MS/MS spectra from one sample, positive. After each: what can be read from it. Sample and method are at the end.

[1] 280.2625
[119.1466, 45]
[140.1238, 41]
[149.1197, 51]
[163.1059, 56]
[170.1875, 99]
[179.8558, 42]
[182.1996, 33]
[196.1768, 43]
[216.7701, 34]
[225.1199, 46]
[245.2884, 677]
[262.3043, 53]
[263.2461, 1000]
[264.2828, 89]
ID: Ion formula C18H34NO+; adduct and structure open. This scan alone may not settle the call. Some main peaks are unassigned, so the spectrum may be mixed. Retention 1153 s.

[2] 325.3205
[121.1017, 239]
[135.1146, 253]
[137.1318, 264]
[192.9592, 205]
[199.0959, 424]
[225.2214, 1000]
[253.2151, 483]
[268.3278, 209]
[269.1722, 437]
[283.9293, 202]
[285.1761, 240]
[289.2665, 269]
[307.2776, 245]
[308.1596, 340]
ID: Tentative composition C20H41N2O+. This scan alone may not settle the call. Retention 1165 s.

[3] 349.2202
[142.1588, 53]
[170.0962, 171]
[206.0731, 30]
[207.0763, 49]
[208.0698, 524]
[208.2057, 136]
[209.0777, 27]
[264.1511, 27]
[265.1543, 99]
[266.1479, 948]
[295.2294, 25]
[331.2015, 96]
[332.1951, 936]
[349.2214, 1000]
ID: Neutral losses: NH3 to 332.1951. By mass alone: 142.1588 C9H20N+. Formula candidates: C16H30N4NaO3+ 0.11. Retention 1171 s.

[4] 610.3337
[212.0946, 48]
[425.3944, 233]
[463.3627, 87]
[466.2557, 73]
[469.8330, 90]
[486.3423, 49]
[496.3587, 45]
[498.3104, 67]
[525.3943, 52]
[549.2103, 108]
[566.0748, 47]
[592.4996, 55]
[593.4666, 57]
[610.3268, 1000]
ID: Likely siloxane background ion. This scan alone may not settle the call. Retention 1175 s.

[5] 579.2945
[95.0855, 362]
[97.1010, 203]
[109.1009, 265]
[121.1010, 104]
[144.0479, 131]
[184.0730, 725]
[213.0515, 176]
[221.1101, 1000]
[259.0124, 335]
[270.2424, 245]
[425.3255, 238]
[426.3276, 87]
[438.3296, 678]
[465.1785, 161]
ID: By mass alone: 121.1010 C9H13+, 109.1009 C8H13+, 97.1010 C7H13+, 95.0855 C7H11+. Retention 1194 s.

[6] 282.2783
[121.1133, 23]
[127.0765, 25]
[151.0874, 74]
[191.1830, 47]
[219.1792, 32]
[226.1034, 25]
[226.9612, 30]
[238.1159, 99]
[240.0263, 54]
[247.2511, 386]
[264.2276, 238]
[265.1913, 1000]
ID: Tentative composition C18H36NO+. This scan alone may not settle the call. Some main peaks are unassigned, so the spectrum may be mixed. Retention 1198 s.

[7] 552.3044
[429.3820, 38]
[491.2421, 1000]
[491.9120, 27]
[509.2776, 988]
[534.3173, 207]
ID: Ion formula C27H48NNaO7P+; adduct and structure open. This scan alone may not settle the call. Some main peaks are unassigned, so the spectrum may be mixed. Retention 1207 s.

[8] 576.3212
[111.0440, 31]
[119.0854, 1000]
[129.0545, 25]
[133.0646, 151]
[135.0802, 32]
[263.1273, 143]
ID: Formula candidates: C24H50NO14+ 0.53; C35H47NO4P+ 0.13. If right, neutral C24H46O14, [M+NH4]+. Assuming C24H50NO14+: main product ions: 263.1273 C15H19O4+, 133.0646 C9H9O+, 119.0854 C9H11+. Retention 1215 s.

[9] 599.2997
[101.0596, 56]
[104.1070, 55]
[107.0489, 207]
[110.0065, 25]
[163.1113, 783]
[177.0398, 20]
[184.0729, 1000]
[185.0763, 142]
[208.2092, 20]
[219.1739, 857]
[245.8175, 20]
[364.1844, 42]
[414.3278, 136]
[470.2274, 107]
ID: By mass alone: 104.1070 C5H14NO+, 101.0596 C5H9O2+. Retention 1223 s.

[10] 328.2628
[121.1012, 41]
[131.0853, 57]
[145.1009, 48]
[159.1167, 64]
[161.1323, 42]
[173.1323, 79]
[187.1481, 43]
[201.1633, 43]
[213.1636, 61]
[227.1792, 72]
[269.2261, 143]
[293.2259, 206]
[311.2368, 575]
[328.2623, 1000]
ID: Tentative composition C22H34NO+. Retention 1224 s.
Peaks:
328.2623 = C22H34NO+ (precursor)
311.2368 = C22H31O+ loss of NH3
293.2259 = C22H29+ loss of H2O + NH3
269.2261 = C20H29+ loss of C2H5NO
227.1792 = C17H23+
213.1636 = C16H21+
201.1633 = C15H21+
187.1481 = C14H19+
173.1323 = C13H17+
161.1323 = C12H17+
159.1167 = C12H15+
145.1009 = C11H13+
131.0853 = C10H11+
121.1012 = C9H13+

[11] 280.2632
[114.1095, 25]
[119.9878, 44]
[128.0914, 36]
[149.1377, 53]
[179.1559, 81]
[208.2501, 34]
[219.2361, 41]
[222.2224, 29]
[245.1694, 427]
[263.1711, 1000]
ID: Tentative composition C18H34NO+. This scan alone may not settle the call. Some main peaks are unassigned, so the spectrum may be mixed. Retention 1232 s.

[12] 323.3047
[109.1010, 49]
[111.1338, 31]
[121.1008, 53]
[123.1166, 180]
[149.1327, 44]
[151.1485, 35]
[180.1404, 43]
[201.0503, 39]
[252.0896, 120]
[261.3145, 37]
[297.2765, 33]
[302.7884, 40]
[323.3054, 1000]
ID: Tentative composition C20H39N2O+. Retention 1236 s.
Structure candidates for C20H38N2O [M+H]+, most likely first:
CC1=C(CCN2CCN(C(C)C)C(CCO)C2)C(C)(C)CCC1 0.29
N-[(Z)-2-aminoethenyl]octadec-9-enamide, CCCCCCCCC=CCCCCCCCC(=O)NC=CN 0.03
something else 0.68
Peaks:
323.3054 = C20H39N2O+ (precursor)
151.1485 = C11H19+
149.1327 = C11H17+
123.1166 = C9H15+
121.1008 = C9H13+
109.1010 = C8H13+

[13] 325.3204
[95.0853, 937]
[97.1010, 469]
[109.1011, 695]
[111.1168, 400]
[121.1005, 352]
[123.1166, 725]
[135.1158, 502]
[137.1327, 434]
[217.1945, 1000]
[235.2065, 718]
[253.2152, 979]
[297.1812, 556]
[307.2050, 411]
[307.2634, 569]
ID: By mass alone: 137.1327 C10H17+, 123.1166 C9H15+, 121.1005 C9H13+, 111.1168 C8H15+, 109.1011 C8H13+, 97.1010 C7H13+, 95.0853 C7H11+. Retention 1238 s.

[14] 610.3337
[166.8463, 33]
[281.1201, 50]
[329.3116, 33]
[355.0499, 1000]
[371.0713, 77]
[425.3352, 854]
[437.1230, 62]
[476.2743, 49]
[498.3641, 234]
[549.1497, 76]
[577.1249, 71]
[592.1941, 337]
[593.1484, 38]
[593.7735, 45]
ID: Likely siloxane background ion. This scan alone may not settle the call. Retention 1241 s.

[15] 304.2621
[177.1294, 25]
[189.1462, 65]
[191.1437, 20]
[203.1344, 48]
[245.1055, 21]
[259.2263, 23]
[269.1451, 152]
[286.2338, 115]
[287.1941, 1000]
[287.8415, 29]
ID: Ion formula C20H34NO+; adduct and structure open. This scan alone may not settle the call. Some main peaks are unassigned, so the spectrum may be mixed. Retention 1246 s.

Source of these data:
Species: Mus musculus
Instrument: LTQ Orbitrap Velos
Strain: C57BL/6J
Method: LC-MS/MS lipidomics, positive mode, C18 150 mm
Material: brain cortex
Time: 1 days
Extract: MPLEx chloroform/methanol, lipid phase
Treatment: mock (PBS)
Project: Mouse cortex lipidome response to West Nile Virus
